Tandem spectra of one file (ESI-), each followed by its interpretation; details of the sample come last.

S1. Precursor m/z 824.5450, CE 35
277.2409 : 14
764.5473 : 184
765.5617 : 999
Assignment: Best ion formula, uncertain: C45H79NO10P-. A better scan would help confirm this. Much of the strong signal is not assigned to this ion. Observed at 5283 s.

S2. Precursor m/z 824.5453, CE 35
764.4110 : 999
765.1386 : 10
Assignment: Best ion formula, uncertain: C45H79NO10P-. Much of the strong signal is not assigned to this ion. Observed at 5340 s.

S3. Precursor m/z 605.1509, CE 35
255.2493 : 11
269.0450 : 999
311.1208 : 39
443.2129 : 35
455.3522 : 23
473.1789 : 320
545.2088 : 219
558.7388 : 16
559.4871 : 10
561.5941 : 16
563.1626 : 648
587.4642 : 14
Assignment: Best ion formula, uncertain: C28H29O15-. Observed at 5334 s.

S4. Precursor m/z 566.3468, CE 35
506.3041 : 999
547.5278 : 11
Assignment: Best ion formula, uncertain: C27H53NO9P-. A better scan would help confirm this. Observed at 5373 s.

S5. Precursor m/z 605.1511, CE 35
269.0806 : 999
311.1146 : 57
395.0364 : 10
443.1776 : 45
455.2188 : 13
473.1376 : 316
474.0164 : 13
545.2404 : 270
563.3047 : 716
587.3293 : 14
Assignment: Best ion formula, uncertain: C28H29O15-. Much of the strong signal is not assigned to this ion. Observed at 5289 s.

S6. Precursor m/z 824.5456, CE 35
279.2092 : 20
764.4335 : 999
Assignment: Best ion formula, uncertain: C45H79NO10P-. A better scan would help confirm this. Much of the strong signal is not assigned to this ion. Observed at 5277 s.

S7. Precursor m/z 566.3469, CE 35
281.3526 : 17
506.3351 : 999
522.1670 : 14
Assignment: Best ion formula, uncertain: C27H53NO9P-. A better scan would help confirm this. Observed at 5299 s.

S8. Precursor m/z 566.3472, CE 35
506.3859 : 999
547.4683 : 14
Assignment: Best ion formula, uncertain: C27H53NO9P-. A better scan would help confirm this. Much of the strong signal is not assigned to this ion. Observed at 5370 s.

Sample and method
Listed for the study as a whole: Petroselinum crispum, blank sample
Acquired on: LTQ-FT (Thermo Fisher Scientific)
Run details: cultivar: Paramount; tissue: shoot; treatment: greenhouse grown, 34S labeled; organism: Petroselinum crispum
Title: LC-MS analysis of parsley
